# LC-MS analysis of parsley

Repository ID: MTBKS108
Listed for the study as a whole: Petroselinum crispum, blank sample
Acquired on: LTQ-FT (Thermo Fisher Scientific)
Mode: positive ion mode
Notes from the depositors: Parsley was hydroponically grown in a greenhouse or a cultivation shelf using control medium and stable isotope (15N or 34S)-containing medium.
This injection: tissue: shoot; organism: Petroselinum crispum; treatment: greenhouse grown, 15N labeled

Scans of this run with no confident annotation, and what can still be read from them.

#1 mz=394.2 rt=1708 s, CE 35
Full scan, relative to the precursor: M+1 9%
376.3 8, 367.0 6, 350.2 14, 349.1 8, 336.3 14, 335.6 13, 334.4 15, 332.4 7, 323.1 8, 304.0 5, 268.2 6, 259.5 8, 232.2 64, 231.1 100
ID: Tentative composition C16H28NO10+. The call may need more than this one scan.

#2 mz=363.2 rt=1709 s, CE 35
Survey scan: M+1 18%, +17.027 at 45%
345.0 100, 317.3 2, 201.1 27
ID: Tentative composition C16H27O9+. The call may need more than this one scan.

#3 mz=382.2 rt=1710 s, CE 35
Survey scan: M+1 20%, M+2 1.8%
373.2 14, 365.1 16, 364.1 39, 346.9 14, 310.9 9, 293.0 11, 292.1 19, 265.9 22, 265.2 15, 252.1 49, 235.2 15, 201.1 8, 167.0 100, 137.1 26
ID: Tentative composition C16H32NO9+. The call may need more than this one scan.

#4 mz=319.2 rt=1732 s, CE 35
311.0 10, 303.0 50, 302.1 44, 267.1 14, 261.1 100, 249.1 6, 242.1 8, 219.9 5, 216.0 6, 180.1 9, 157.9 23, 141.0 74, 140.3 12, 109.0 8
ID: Tentative composition C15H27O7+. The call may need more than this one scan.

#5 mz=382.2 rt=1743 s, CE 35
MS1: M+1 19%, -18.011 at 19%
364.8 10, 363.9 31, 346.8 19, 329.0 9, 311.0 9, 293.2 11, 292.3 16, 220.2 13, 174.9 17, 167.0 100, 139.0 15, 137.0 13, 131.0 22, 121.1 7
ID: Tentative composition C16H32NO9+. The call may need more than this one scan.

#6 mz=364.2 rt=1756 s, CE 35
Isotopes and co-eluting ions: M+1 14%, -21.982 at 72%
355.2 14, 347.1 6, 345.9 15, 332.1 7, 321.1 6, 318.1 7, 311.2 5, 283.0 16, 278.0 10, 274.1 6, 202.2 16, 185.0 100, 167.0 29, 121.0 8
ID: Tentative composition C16H30NO8+. The call may need more than this one scan.

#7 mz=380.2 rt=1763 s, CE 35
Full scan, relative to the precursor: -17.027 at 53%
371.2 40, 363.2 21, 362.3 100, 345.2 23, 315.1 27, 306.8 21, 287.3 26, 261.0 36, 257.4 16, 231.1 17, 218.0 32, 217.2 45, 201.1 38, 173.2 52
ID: Tentative composition C16H30NO9+. The call may need more than this one scan.

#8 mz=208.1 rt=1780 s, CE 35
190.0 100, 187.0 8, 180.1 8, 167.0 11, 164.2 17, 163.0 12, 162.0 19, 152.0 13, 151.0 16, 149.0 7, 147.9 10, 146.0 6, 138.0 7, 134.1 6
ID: Tentative composition C10H14N3O2+. The call may need more than this one scan.

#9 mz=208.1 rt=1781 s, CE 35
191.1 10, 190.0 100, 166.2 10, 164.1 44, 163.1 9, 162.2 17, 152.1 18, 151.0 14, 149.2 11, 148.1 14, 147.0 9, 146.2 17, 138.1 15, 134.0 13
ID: Tentative composition C10H14N3O2+. The call may need more than this one scan. The spectrum may be mixed.

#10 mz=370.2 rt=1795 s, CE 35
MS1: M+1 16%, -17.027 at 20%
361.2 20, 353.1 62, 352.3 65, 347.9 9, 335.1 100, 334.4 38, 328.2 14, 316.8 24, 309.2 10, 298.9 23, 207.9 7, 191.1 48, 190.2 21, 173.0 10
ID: Tentative composition C14H28NO10+. The call may need more than this one scan.

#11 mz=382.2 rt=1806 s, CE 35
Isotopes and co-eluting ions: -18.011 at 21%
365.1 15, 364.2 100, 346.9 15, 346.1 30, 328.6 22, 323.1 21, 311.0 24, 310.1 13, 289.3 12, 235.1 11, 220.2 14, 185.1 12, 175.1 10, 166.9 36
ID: Tentative composition C16H32NO9+. The call may need more than this one scan.

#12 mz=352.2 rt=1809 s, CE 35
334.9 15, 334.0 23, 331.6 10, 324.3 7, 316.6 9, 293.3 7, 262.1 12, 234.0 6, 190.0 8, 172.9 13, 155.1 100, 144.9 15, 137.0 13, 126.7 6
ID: Tentative composition C15H30NO8+. The call may need more than this one scan.

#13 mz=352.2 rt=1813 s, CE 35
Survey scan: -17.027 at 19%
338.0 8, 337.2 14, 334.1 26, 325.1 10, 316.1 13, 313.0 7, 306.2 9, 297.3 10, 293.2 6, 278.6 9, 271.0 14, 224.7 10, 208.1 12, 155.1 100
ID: Tentative composition C15H30NO8+. The call may need more than this one scan.

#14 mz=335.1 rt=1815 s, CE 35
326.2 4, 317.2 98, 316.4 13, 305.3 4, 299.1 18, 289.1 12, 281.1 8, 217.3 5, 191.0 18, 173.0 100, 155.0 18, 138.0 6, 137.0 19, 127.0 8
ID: Tentative composition C14H23O9+. The call may need more than this one scan. The spectrum may be mixed.

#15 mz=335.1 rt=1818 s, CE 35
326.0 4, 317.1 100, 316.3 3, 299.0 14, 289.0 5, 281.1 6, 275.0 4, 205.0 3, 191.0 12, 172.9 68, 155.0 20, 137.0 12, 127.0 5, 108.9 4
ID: Tentative composition C14H23O9+. The call may need more than this one scan. The spectrum may be mixed.

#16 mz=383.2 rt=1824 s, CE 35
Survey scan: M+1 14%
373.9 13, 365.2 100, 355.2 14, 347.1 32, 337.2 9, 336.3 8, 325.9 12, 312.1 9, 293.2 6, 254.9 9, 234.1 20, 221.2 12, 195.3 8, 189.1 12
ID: Tentative composition C16H32NO9+. The selected precursor is its M+1 isotope peak.

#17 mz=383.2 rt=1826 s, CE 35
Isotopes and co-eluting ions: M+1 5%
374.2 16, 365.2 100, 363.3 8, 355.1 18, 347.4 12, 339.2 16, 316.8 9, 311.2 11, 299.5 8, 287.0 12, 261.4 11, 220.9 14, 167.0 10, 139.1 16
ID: Tentative composition C16H32NO9+. The selected precursor is its M+1 isotope peak.

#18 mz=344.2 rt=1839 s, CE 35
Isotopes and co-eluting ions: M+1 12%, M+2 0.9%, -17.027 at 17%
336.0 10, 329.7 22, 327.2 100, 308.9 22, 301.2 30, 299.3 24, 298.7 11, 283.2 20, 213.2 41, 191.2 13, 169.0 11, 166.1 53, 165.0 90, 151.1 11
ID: Tentative composition C13H30NO9+. The call may need more than this one scan.

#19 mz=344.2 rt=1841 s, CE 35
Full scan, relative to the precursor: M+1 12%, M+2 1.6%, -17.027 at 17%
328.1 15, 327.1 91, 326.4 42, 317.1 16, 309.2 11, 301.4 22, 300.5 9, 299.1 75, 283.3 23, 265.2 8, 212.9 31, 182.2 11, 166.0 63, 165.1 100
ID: Tentative composition C13H30NO9+. The call may need more than this one scan.

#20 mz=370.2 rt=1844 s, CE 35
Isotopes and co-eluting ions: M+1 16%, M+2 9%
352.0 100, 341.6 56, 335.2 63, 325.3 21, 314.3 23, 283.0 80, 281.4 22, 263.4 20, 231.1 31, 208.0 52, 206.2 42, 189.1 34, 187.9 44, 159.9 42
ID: Tentative composition C14H28NO10+. The call may need more than this one scan.

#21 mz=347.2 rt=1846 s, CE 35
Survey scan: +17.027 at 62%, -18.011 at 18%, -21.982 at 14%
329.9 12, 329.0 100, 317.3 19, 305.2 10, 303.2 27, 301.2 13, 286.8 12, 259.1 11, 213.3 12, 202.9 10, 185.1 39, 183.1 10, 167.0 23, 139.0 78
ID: Tentative composition C16H27O8+. The call may need more than this one scan.

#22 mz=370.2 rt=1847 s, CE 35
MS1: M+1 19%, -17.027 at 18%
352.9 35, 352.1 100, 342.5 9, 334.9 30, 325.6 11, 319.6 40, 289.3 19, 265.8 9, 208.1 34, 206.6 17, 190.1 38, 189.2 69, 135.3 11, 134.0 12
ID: Tentative composition C14H28NO10+. The call may need more than this one scan.

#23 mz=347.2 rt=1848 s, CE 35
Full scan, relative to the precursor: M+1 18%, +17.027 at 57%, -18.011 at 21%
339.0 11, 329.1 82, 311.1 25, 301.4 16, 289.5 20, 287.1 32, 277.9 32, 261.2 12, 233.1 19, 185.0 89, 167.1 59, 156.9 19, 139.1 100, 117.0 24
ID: Tentative composition C16H27O8+. The call may need more than this one scan.

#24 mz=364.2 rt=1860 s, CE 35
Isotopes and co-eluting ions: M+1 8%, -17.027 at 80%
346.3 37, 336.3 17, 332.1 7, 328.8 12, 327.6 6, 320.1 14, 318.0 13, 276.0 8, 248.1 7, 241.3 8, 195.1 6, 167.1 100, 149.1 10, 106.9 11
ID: Composition C16H30NO8+; not identified further. Another ion of the same compound would help confirm this.

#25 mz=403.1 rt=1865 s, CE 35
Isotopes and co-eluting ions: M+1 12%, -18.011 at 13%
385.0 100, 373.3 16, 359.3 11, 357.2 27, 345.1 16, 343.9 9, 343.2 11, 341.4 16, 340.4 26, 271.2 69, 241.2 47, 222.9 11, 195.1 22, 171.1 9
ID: Composition C16H28KO9+; not identified further. Another ion of the same compound would help confirm this.

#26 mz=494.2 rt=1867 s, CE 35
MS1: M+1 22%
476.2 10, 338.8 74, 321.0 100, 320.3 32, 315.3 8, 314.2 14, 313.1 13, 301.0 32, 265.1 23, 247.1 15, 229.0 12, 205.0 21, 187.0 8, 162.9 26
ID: Composition C20H32NO13+; not identified further. This scan alone may not settle the call.

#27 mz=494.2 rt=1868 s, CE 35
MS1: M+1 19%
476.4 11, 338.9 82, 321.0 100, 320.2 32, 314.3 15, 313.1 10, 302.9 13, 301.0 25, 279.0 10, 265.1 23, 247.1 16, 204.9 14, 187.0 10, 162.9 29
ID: Composition C20H32NO13+; not identified further. This scan alone may not settle the call.

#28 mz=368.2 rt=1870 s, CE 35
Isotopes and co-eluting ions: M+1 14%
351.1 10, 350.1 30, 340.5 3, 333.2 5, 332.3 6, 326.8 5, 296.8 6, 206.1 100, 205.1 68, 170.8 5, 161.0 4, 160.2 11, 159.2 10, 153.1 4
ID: Tentative composition C16H34NO8+. The call may need more than this one scan.

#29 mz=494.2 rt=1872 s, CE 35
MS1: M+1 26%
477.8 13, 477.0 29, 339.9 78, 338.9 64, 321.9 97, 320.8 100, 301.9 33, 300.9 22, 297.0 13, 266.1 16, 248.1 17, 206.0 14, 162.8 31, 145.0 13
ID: Composition C20H32NO13+; not identified further. This scan alone may not settle the call.
